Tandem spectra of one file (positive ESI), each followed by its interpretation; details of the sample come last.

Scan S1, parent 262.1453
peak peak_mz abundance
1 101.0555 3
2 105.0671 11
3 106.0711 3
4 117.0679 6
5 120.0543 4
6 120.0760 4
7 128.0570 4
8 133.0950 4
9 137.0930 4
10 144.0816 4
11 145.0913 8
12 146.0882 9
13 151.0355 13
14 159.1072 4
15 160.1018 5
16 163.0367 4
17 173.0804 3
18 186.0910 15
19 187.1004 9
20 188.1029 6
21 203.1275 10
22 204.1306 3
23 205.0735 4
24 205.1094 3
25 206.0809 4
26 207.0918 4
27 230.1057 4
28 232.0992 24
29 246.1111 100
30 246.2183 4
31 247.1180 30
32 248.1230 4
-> Formula candidates: C15H20NO3+ 0.51. The first would be C15H19NO3 as [M+H]+. Under C15H20NO3+: peaks explained: 246.1111 C14H16NO3+, 186.0910 C12H12NO+. Observed at 35.3 min.

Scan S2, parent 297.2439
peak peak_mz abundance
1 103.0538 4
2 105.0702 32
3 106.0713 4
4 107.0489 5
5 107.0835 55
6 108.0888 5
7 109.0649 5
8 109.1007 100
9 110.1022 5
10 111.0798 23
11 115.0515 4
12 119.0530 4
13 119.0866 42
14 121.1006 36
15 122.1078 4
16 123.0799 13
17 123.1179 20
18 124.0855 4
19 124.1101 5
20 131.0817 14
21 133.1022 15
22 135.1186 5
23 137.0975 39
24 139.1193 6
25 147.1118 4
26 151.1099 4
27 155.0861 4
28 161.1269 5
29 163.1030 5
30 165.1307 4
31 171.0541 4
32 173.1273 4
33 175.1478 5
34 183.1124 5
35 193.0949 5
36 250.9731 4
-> Likely formula C18H32O3 ([M+H]+, ion C18H33O3+). Confidence 0.74. Observed at 34.8 min.
Peak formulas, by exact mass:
  103.0538: C8H7+
  105.0702: C8H9+
  107.0489: C7H7O+
  109.0649: C7H9O+
  109.1007: C8H13+
  111.0798: C7H11O+
  119.0866: C9H11+
  121.1006: C9H13+
  123.1179: C9H15+
  133.1022: C10H13+

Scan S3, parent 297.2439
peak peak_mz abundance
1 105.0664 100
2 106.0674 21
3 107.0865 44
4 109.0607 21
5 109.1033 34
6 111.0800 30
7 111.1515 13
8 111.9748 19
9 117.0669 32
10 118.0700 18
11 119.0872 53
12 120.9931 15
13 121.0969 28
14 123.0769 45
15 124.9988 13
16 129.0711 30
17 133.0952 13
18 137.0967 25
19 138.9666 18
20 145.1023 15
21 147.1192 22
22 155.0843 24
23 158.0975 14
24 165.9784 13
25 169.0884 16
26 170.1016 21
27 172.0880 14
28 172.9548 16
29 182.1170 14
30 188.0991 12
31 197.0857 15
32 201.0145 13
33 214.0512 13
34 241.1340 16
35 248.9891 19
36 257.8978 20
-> Tentative composition C18H33O3+. Some main peaks are unassigned, so the spectrum may be mixed. Observed at 35.4 min.

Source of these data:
Listed for the study as a whole: rat, mouse
Mass spectrometer: 6530 QTOF/MS
Preparation in this study: Plasma samples from orally dosed animals analysed by LC-MS/MS on an Agilent 6530 QTOF.
Sample: time: 2 h; material: plasma
Study: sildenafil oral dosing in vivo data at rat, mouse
